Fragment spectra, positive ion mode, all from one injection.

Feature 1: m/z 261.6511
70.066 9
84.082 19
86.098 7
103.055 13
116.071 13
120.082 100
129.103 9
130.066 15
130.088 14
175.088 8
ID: Not annotated. Eluted at 2.8 min.

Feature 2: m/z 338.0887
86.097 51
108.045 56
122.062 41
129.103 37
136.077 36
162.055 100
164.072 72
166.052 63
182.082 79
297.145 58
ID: C15H16NO8+; most likely C15H15NO8 as [M+H]+. No structure assigned. A better scan would help confirm this. Eluted at 2.8 min.
Peak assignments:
- m/z 182.082 C9H12NO3+
- m/z 166.052 C8H8NO3+
- m/z 164.072 C9H10NO2+
- m/z 162.055 C9H8NO2+
- m/z 136.077 C8H10NO+
- m/z 122.062 C7H8NO+
- m/z 108.045 C6H6NO+

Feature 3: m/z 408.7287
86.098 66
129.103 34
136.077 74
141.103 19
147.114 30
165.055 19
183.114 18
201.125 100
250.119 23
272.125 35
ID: Small ions: 86.098 C5H12N+. Possible markers: 86.098 (leucine or isoleucine immonium). Eluted at 2.9 min.

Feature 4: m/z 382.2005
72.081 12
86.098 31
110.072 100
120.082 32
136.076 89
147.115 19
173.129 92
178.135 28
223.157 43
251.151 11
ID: Tentatively Leu-Tyr-Ser, CC(C)CC(N)C(=O)NC(Cc1ccc(O)cc1)C(=O)NC(CO)C(=O)O or a related isomer (C18H27N3O6, [M+H]+). Eluted at 2.9 min.
Peak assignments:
- m/z 251.151 C11H23O6+
- m/z 223.157 C10H23O5+
- m/z 178.135 C10H16N3+
- m/z 173.129 C8H17N2O2+
- m/z 147.115 C6H15N2O2+
- m/z 136.076 C8H10NO+
- m/z 120.082 C8H10N+
- m/z 110.072 C5H8N3+
- m/z 86.098 C5H12N+
- m/z 72.081 C4H10N+

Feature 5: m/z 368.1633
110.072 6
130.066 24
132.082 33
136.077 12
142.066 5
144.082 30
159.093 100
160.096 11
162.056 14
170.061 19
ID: Tentatively Tryptophyltyrosine, NC(Cc1c[nH]c2ccccc12)C(=O)NC(Cc1ccc(O)cc1)C(=O)O or a related isomer (C20H21N3O4, [M+H]+). Likely class: Carboxylic acids and derivatives. Eluted at 3.1 min.
Peak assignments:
- m/z 170.061 C11H8NO+
- m/z 162.056 C9H8NO2+
- m/z 159.093 C10H11N2+
- m/z 144.082 C10H10N+
- m/z 142.066 C10H8N+
- m/z 136.077 C8H10NO+
- m/z 132.082 C9H10N+
- m/z 130.066 C9H8N+
- m/z 110.072 C5H8N3+
Possible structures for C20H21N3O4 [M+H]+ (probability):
- Tryptophyltyrosine, NC(Cc1c[nH]c2ccccc12)C(=O)NC(Cc1ccc(O)cc1)C(=O)O (0.70)
- YW dipeptide, NC(Cc1ccc(O)cc1)C(=O)NC(Cc1c[nH]c2ccccc12)C(=O)O (0.04)
- not listed (0.26)

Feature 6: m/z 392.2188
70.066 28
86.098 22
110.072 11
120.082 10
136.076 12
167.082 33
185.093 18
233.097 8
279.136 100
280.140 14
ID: Tentatively Ile-Pro-Tyr, CCC(C)C(N)C(=O)N1CCCC1C(=O)NC(Cc1ccc(O)cc1)C(=O)O or a related isomer (C20H29N3O5, [M+H]+). Eluted at 3.0 min.
Peak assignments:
- m/z 233.097 C17H13O+
- m/z 185.093 C8H13N2O3+
- m/z 167.082 C8H11N2O2+
- m/z 136.076 C8H10NO+
- m/z 120.082 C8H10N+
- m/z 110.072 C5H8N3+
- m/z 86.098 C5H12N+
- m/z 70.066 C4H8N+

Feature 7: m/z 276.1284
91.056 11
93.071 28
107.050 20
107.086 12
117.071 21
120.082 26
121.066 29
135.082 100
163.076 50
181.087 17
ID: Ion formula probably C12H22NO4S+. Eluted at 3.0 min.
Peak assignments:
- m/z 181.087 C10H13O3+ loss of C2H9NOS
- m/z 163.076 C10H11O2+
- m/z 135.082 C9H11O+
- m/z 121.066 C8H9O+
- m/z 117.071 C9H9+
- m/z 107.086 C8H11+
- m/z 107.050 C7H7O+
- m/z 93.071 C7H9+
- m/z 91.056 C7H7+

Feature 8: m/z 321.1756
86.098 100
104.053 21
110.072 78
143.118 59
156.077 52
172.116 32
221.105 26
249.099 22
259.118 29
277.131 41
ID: Small ions: 86.098 C5H12N+. Possible markers: 86.098 (leucine or isoleucine immonium). Eluted at 2.7 min.

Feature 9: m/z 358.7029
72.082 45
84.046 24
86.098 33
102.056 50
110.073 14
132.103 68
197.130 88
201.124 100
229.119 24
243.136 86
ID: Small ions: 102.056 C4H8NO2+, 86.098 C5H12N+, 84.046 C4H6NO+, 72.082 C4H10N+. Possible markers: 86.098 (leucine or isoleucine immonium), 84.046 (glutamate or glutamine fragment). Eluted at 3.0 min.

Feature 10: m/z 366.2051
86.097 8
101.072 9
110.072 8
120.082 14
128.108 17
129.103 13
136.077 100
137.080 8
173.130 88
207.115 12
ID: C18H28N3O5+; most likely C18H27N3O5 as [M+H]+. No structure assigned. Eluted at 3.0 min.
Peak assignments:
- m/z 207.115 C11H15N2O2+
- m/z 173.130 C8H17N2O2+
- m/z 136.077 C8H10NO+
- m/z 129.103 C6H13N2O+
- m/z 128.108 C7H14NO+
- m/z 120.082 C8H10N+
- m/z 110.072 C5H8N3+
- m/z 101.072 C4H9N2O+
- m/z 86.097 C5H12N+
Possible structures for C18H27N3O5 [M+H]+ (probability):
- Ala-Tyr-Leu, CC(C)CC(NC(=O)C(Cc1ccc(O)cc1)NC(=O)C(C)N)C(=O)O (0.05)
- Ala-Tyr-Ile, CCC(C)C(NC(=O)C(Cc1ccc(O)cc1)NC(=O)C(C)N)C(=O)O (0.04)
- Tyr-Ala-Leu, CC(C)CC(NC(=O)C(C)NC(=O)C(N)Cc1ccc(O)cc1)C(=O)O (0.04)
- not listed (0.87)

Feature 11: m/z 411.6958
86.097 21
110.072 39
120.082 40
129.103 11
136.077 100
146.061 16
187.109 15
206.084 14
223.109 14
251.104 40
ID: Small ions: 86.097 C5H12N+. Possible markers: 86.097 (leucine or isoleucine immonium). Eluted at 3.0 min.

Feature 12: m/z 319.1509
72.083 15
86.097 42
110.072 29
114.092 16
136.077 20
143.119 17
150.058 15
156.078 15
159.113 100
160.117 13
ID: Ion formula probably C14H19N6O3+. A better scan would help confirm this. Eluted at 2.7 min.
Peak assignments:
- m/z 159.113 C7H15N2O2+
- m/z 156.078 C6H10N3O2+
- m/z 143.119 C7H15N2O+
- m/z 136.077 C8H10NO+
- m/z 114.092 C6H12NO+
- m/z 110.072 C5H8N3+
- m/z 86.097 C5H12N+
- m/z 72.083 C4H10N+

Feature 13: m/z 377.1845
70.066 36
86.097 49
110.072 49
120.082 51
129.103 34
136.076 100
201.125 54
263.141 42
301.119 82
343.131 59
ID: Formula candidates: C18H25N4O5+ (score 0.10, explains 90%). Small ions: 86.097 C5H12N+, 70.066 C4H8N+. Possible markers: 86.097 (leucine or isoleucine immonium), 70.066 (proline immonium). Eluted at 2.9 min.

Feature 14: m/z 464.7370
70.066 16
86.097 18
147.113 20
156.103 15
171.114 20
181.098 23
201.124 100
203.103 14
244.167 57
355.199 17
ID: Small ions: 86.097 C5H12N+, 70.066 C4H8N+. Possible markers: 86.097 (leucine or isoleucine immonium), 70.066 (proline immonium). Eluted at 2.8 min.

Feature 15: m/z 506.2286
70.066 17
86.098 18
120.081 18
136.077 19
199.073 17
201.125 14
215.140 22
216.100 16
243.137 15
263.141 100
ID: Small ions: 86.098 C5H12N+, 70.066 C4H8N+. Possible markers: 86.098 (leucine or isoleucine immonium), 70.066 (proline immonium). Eluted at 3.0 min.

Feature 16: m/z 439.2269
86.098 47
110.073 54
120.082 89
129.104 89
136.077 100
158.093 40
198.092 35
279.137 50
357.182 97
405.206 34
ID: Small ions: 86.098 C5H12N+. Possible markers: 86.098 (leucine or isoleucine immonium). Eluted at 3.0 min.

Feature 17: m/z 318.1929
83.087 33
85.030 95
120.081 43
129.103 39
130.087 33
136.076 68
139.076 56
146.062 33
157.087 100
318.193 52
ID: Tentatively the lipid CAR 8:1;O2 (C15H27NO6, [M+H]+). Eluted at 2.9 min.
Peak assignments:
- m/z 318.193 C15H28NO6+ precursor
- m/z 157.087 C8H13O3+
- m/z 146.062 C9H8NO+
- m/z 139.076 C8H11O2+
- m/z 136.076 C8H10NO+
- m/z 130.087 C6H12NO2+
- m/z 120.081 C8H10N+
- m/z 85.030 C4H5O2+
- m/z 83.087 C6H11+

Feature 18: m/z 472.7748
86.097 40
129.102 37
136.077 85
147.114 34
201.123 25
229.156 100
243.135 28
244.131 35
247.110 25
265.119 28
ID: Small ions: 86.097 C5H12N+. Possible markers: 86.097 (leucine or isoleucine immonium). Eluted at 2.7 min.

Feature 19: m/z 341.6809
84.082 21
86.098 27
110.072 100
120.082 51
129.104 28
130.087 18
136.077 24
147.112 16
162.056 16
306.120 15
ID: Small ions: 86.098 C5H12N+, 84.082 C5H10N+. Possible markers: 86.098 (leucine or isoleucine immonium), 84.082 (lysine or pipecolate immonium). Eluted at 2.7 min.

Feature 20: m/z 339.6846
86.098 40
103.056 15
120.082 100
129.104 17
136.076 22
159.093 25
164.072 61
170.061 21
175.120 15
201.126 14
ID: Small ions: 86.098 C5H12N+. Possible markers: 86.098 (leucine or isoleucine immonium). Eluted at 2.9 min.

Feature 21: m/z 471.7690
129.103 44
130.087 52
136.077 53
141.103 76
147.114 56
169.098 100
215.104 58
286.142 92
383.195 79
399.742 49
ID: Not annotated. Eluted at 3.0 min.

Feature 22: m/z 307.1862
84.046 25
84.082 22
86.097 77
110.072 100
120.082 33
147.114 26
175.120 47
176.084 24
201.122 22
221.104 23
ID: Formula candidates: C13H27N2O6+ (score 0.13, explains 91%). Small ions: 86.097 C5H12N+, 84.082 C5H10N+, 84.046 C4H6NO+. Possible markers: 86.097 (leucine or isoleucine immonium), 84.082 (lysine or pipecolate immonium), 84.046 (glutamate or glutamine fragment). Eluted at 2.7 min.

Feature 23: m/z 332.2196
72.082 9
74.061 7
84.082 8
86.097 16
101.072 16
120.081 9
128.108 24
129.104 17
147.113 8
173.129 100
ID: C15H30N3O5+; most likely C15H29N3O5 as [M+H]+. No structure assigned. Eluted at 2.8 min.
Peak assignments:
- m/z 173.129 C8H17N2O2+
- m/z 147.113 C6H15N2O2+
- m/z 129.104 C6H13N2O+
- m/z 128.108 C7H14NO+
- m/z 120.081 C8H10N+
- m/z 101.072 C4H9N2O+
- m/z 86.097 C5H12N+
- m/z 84.082 C5H10N+
- m/z 74.061 C3H8NO+
- m/z 72.082 C4H10N+
Possible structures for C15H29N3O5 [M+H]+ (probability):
- Thr-Val-Ile, CCC(C)C(NC(=O)C(NC(=O)C(N)C(C)O)C(C)C)C(=O)O (0.19)
- Thr-Val-Leu, CC(C)CC(NC(=O)C(NC(=O)C(N)C(C)O)C(C)C)C(=O)O (0.17)
- not listed (0.64)

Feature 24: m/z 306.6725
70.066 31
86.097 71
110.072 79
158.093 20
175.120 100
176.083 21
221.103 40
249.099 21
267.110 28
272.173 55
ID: Small ions: 86.097 C5H12N+, 70.066 C4H8N+. Possible markers: 86.097 (leucine or isoleucine immonium), 70.066 (proline immonium). Eluted at 2.7 min.

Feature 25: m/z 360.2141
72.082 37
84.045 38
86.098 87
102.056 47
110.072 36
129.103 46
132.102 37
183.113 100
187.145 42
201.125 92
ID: Tentatively Glu-Leu-Val, CC(C)CC(NC(=O)C(N)CCC(=O)O)C(=O)NC(C(=O)O)C(C)C or a related isomer (C16H29N3O6, [M+H]+). Eluted at 2.8 min.
Peak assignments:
- m/z 201.125 C9H17N2O3+
- m/z 187.145 C9H19N2O2+
- m/z 183.113 C9H15N2O2+
- m/z 132.102 C6H14NO2+
- m/z 129.103 C6H13N2O+
- m/z 110.072 C5H8N3+
- m/z 102.056 C4H8NO2+
- m/z 86.098 C5H12N+
- m/z 84.045 C4H6NO+
- m/z 72.082 C4H10N+

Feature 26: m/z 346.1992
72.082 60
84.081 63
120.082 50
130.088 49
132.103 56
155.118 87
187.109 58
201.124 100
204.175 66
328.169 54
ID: C15H28N3O6+; most likely C15H27N3O6 as [M+H]+. No structure assigned. A better scan would help confirm this. Eluted at 2.9 min.
Peak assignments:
- m/z 204.175 C14H22N+
- m/z 201.124 C9H17N2O3+
- m/z 187.109 C8H15N2O3+
- m/z 155.118 C8H15N2O+
- m/z 132.103 C6H14NO2+
- m/z 130.088 C6H12NO2+
- m/z 120.082 C8H10N+
- m/z 84.081 C5H10N+
- m/z 72.082 C4H10N+

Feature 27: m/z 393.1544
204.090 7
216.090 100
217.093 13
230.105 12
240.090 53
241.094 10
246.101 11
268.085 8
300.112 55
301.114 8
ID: [M+H]+ of C16H20N6O6; best candidate, uncertain: COC(=O)NC(C(=O)OC)C(O)Cc1c(C)nc2n(C)c3nc[nH]c3c(=O)n12. Likely class: Carboxylic acids and derivatives. Eluted at 3.0 min.
Peak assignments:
- m/z 300.112 C14H14N5O3+ loss of C2H7NO3
Possible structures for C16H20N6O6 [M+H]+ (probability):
- COC(=O)NC(C(=O)OC)C(O)Cc1c(C)nc2n(C)c3nc[nH]c3c(=O)n12 (0.66)
- COC(=O)NC(CC(O)c1c(C)nc2n(C)c3nc[nH]c3c(=O)n12)C(=O)OC (in silico) (0.03)
- not listed (0.31)

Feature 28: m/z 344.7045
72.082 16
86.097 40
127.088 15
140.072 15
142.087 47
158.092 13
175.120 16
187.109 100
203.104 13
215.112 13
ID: Small ions: 86.097 C5H12N+, 72.082 C4H10N+. Possible markers: 86.097 (leucine or isoleucine immonium). Eluted at 2.8 min.

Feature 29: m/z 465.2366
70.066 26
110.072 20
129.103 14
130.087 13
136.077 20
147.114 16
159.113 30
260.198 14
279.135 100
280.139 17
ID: Ion formula probably C20H34N4NaO7+. This ion alone may not settle the call. Eluted at 2.8 min.
Peak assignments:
- m/z 136.077 C8H10NO+
- m/z 130.087 C6H12NO2+
- m/z 129.103 C6H13N2O+
- m/z 110.072 C5H8N3+
- m/z 70.066 C4H8N+

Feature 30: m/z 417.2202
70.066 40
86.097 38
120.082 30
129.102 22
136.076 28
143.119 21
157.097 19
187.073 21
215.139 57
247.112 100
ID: Formula candidates: C26H29N2O3+ (score 0.18, explains 95%). Small ions: 86.097 C5H12N+, 70.066 C4H8N+. Possible markers: 86.097 (leucine or isoleucine immonium), 70.066 (proline immonium). Eluted at 2.8 min.

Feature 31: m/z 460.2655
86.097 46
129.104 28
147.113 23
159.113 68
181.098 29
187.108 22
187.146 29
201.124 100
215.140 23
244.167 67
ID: Small ions: 86.097 C5H12N+. Possible markers: 86.097 (leucine or isoleucine immonium). Eluted at 2.8 min.

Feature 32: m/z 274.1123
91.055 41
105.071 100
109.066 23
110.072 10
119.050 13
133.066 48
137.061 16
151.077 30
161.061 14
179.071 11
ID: Formula candidates: C12H20NO4S+ (score 0.58, explains 88%). Top candidate: [M+H]+ of C12H19NO4S. If C12H20NO4S+: fragments: 179.071 C10H11O3+, 161.061 C10H9O2+, 151.077 C9H11O2+, 137.061 C8H9O2+, 133.066 C9H9O+, 119.050 C8H7O+, 109.066 C7H9O+, 105.071 C8H9+, 91.055 C7H7+. Eluted at 2.9 min.

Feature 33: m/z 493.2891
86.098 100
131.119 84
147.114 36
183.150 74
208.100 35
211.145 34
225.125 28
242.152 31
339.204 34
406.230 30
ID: Small ions: 86.098 C5H12N+. Possible markers: 86.098 (leucine or isoleucine immonium). Eluted at 2.8 min.

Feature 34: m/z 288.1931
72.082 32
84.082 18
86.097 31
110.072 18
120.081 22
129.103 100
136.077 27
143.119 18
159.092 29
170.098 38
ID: C13H26N3O4+; most likely C13H25N3O4 as [M+H]+. No structure assigned. Eluted at 2.8 min.
Peak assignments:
- m/z 170.098 C12H12N+
- m/z 159.092 C10H11N2+
- m/z 143.119 C7H15N2O+
- m/z 136.077 C8H10NO+
- m/z 129.103 C6H13N2O+
- m/z 120.081 C8H10N+
- m/z 110.072 C5H8N3+
- m/z 86.097 C5H12N+
- m/z 84.082 C5H10N+
- m/z 72.082 C4H10N+

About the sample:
Sample origin: Mus musculus
Mass spectrometer: maXis
Preparation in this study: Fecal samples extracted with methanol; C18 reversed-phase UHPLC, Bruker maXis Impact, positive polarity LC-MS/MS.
Extract: methanol
Material: feces
Method: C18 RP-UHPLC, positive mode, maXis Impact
Project: SEED Mouse Fecal
